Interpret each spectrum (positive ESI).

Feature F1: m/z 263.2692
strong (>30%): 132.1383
Ion formula probably C14H35N2O2+. (p = 0.74). Elutes at 30.9 min.
Annotated peaks: 132.1383: C7H18NO+

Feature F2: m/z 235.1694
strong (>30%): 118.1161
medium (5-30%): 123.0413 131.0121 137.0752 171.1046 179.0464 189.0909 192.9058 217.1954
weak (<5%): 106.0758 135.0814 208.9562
Composition C15H23O2+; not identified further. This scan alone may not settle the call. Much of the strong signal is not assigned to this ion. Elutes at 30.9 min.

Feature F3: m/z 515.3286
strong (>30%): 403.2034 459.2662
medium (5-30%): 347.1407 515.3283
Likely formula C31H47O4P ([M+H]+, ion C31H48O4P+). (p = 0.85). Elutes at 30.9 min.
Annotated peaks: 515.3283: C31H48O4P+ precursor; 459.2662: C27H40O4P+ (loss of C4H8); 403.2034: C23H32O4P+; 347.1407: C19H24O4P+

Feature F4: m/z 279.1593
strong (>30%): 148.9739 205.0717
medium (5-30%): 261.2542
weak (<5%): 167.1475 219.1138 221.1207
Composition C16H23O4+; not identified further. This scan alone may not settle the call. Much of the strong signal is not assigned to this ion. Elutes at 31.0 min.

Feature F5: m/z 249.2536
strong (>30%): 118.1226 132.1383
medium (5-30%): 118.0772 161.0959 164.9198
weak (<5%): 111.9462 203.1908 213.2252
Small ions: 132.1383 C7H18NO+, 118.1226 C6H16NO+. Formula: undetermined. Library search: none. Elutes at 31.0 min.

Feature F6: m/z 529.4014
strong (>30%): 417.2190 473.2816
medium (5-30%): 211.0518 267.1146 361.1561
Ion formula probably C32H53N2O4+. Another ion of the same compound would help confirm this. Much of the strong signal is not assigned to this ion. Elutes at 31.1 min.

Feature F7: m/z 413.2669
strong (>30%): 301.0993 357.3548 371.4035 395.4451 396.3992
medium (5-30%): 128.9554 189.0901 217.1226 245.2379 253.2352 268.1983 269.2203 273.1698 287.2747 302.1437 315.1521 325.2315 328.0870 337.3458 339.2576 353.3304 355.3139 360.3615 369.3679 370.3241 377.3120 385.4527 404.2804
Ion formula probably C24H38NaO4+. This scan alone may not settle the call. Much of the strong signal is not assigned to this ion. Elutes at 31.3 min.

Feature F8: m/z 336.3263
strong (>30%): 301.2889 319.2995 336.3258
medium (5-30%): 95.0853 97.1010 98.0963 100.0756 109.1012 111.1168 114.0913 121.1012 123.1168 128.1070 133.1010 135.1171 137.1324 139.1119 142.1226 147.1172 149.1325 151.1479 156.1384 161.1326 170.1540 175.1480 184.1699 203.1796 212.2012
Composition C22H42NO+; not identified further. (p = 0.99). Elutes at 31.4 min.
Annotated peaks: 336.3258: C22H42NO+ precursor; 319.2995: C22H39O+ (loss of NH3); 301.2889: C22H37+ (loss of H2O + NH3); 212.2012: C13H26NO+; 184.1699: C11H22NO+; 175.1480: C13H19+; 170.1540: C10H20NO+; 161.1326: C12H17+; 156.1384: C9H18NO+; 151.1479: C11H19+; 149.1325: C11H17+; 147.1172: C11H15+; 142.1226: C8H16NO+; 139.1119: C9H15O+; 137.1324: C10H17+; 135.1171: C10H15+; 133.1010: C10H13+; 128.1070: C7H14NO+; 123.1168: C9H15+; 121.1012: C9H13+; 114.0913: C6H12NO+; 111.1168: C8H15+; 109.1012: C8H13+; 100.0756: C5H10NO+; 98.0963: C6H12N+; 97.1010: C7H13+; 95.0853: C7H11+

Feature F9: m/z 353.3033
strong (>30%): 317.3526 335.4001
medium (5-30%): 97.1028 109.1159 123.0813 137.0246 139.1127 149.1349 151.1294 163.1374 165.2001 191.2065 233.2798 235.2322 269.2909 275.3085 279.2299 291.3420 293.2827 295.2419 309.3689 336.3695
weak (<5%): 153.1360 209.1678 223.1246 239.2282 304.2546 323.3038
Neutral losses: C2H4O2 to 293.2827. Small ions: 123.0813 C8H11O+. Formula: undetermined. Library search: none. Elutes at 31.7 min.

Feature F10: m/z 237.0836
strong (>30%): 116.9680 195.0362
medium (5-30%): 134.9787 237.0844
Probably not a sample metabolite as such: calcium adduct ion, CaC8H21O3S+. (p = 0.93). Elutes at 31.7 min.

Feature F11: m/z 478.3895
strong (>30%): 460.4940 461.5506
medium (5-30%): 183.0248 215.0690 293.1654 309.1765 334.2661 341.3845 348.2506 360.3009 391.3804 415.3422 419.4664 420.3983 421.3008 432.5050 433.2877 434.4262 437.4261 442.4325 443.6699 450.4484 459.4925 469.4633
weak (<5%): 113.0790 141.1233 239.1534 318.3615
Ion formula probably C29H52NO4+. Much of the strong signal is not assigned to this ion. Elutes at 31.9 min.

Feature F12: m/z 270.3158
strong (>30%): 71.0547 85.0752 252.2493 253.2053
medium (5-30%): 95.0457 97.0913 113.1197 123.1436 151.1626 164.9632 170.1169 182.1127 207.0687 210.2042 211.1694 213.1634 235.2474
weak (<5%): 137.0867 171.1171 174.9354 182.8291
Ion formula probably C18H40N+. Much of the strong signal is not assigned to this ion. Elutes at 31.9 min.

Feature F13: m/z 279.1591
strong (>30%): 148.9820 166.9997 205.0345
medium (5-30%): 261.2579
Ion formula probably C16H23O4+. Much of the strong signal is not assigned to this ion. Elutes at 32.0 min.

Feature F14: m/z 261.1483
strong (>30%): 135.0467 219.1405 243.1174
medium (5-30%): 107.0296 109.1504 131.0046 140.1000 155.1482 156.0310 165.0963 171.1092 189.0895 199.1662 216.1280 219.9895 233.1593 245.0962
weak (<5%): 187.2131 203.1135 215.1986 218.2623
Ion formula probably C16H21O3+. This scan alone may not settle the call. Much of the strong signal is not assigned to this ion. Elutes at 32.0 min.

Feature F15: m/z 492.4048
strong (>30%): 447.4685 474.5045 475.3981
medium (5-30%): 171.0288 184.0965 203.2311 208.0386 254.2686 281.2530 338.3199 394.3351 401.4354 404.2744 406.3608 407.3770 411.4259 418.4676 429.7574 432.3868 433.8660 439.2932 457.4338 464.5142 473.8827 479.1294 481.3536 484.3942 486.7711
Ion formula probably C30H54NO4+. Much of the strong signal is not assigned to this ion. Elutes at 32.1 min.

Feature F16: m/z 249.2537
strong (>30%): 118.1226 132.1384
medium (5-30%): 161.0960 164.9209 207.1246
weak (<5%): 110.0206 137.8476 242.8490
Small ions: 132.1384 C7H18NO+, 118.1226 C6H16NO+. Formula: undetermined. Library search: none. Elutes at 32.2 min.

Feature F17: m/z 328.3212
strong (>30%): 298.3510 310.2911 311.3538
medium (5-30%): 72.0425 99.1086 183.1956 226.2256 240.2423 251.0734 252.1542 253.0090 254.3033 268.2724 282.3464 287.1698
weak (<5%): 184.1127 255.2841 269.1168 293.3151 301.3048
Ion formula probably C20H42NO2+. Much of the strong signal is not assigned to this ion. Elutes at 32.3 min.

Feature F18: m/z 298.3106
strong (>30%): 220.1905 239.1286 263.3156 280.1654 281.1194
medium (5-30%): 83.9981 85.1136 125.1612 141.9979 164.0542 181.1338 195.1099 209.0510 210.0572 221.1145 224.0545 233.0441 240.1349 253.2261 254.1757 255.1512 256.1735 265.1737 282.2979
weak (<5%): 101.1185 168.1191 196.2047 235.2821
Ion formula probably C19H40NO+. Much of the strong signal is not assigned to this ion. Elutes at 32.3 min.

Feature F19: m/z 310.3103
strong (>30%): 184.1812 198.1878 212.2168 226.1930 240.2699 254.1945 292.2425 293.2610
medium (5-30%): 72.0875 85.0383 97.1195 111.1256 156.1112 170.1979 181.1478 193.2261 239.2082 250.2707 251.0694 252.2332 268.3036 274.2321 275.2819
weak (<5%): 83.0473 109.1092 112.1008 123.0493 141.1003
Ion formula probably C20H40NO+. Much of the strong signal is not assigned to this ion. Elutes at 32.3 min.

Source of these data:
Sample origin: Homo sapiens
Mass spectrometer: LTQ Orbitrap Velos
This injection: method: lipidomics LC-MS/MS, positive mode, HSS T3, LTQ Orbitrap Velos; time: 36 h; treatment: icMERS-CoV infection; material: primary lung fibroblasts
Dataset: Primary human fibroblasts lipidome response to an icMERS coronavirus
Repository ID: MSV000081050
